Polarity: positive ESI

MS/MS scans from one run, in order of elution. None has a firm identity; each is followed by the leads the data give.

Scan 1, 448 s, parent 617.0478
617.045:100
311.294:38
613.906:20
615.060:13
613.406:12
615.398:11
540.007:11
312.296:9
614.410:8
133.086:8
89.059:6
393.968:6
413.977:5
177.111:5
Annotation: Likely inorganic or metal-containing ion. This scan alone may not settle the call. Confidence 0.78.

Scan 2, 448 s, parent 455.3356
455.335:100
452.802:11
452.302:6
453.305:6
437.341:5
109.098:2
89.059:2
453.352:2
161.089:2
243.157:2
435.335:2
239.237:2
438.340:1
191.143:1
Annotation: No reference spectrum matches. No formula scored well.

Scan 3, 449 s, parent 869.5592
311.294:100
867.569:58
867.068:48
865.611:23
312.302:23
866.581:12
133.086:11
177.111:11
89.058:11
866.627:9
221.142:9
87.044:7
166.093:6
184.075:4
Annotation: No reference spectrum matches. No formula scored well. Fragments with one fitting formula: 133.086 C6H13O3+, 87.044 C4H7O2+.

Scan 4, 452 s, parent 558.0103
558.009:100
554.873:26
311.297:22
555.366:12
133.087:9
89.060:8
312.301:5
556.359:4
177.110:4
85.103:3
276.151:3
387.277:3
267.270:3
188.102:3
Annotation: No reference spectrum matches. No formula scored well. Fragments with one fitting formula: 89.060 C4H9O2+.

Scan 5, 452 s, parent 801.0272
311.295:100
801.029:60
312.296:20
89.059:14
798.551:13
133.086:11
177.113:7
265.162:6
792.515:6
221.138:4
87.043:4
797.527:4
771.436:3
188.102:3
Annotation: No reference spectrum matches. No formula scored well. Fragments with one fitting formula: 133.086 C6H13O3+, 89.059 C4H9O2+.

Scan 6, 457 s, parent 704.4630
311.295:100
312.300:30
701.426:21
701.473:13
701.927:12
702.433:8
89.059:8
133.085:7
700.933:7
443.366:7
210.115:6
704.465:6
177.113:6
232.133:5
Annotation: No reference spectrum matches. No formula scored well. Fragments with one fitting formula: 133.085 C6H13O3+, 89.059 C4H9O2+.

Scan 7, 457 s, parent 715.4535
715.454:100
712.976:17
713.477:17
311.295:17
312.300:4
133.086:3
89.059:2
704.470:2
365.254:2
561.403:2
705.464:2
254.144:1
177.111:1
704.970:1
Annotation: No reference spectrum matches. No formula scored well. Fragments with one fitting formula: 133.086 C6H13O3+, 89.059 C4H9O2+.

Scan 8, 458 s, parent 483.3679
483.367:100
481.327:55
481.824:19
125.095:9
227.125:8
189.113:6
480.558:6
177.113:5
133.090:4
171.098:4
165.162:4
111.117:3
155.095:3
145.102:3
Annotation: Best ion formula, uncertain: C28H51O6+. This scan alone may not settle the call.

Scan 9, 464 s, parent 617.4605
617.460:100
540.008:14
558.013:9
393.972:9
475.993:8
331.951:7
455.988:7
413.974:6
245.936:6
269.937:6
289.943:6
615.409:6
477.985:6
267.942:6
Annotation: Best ion formula, uncertain: C32H66NaO9+. This ion alone may not settle the call.

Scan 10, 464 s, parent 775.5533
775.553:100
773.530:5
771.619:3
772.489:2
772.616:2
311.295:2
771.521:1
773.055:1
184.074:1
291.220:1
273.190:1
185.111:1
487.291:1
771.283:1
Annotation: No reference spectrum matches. No formula scored well.

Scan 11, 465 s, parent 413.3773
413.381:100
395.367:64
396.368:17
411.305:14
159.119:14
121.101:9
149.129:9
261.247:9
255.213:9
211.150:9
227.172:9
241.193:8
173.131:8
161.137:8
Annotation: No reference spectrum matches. Candidate ion formulas, none certain: C29H49O+, score 0.60. Assuming C29H49O+: fragment formulas: 395.367 C29H47+, 121.101 C9H13+. Neutral losses: H2O to 395.367.

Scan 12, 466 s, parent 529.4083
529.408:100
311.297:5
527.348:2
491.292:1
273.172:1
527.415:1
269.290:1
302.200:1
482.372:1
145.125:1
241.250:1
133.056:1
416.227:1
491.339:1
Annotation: Best ion formula, uncertain: C28H58NaO7+. This ion alone may not settle the call.

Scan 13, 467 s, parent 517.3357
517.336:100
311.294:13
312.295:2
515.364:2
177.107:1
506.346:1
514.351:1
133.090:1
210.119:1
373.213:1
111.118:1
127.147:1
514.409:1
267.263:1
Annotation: Best ion formula, uncertain: C27H49O9+. This scan alone may not settle the call. Confidence 0.84.
Annotated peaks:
  127.147: C9H19+
  311.294: C20H39O2+
  517.336: C27H49O9+ (precursor)

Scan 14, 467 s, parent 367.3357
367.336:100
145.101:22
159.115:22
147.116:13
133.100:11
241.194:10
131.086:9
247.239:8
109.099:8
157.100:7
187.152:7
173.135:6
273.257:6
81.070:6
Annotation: The ion is C27H43+.

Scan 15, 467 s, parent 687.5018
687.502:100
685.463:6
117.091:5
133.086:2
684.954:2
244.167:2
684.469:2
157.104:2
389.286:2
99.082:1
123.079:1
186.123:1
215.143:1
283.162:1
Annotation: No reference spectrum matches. No formula scored well. Fragments with one fitting formula: 133.086 C6H13O3+, 117.091 C6H13O2+.
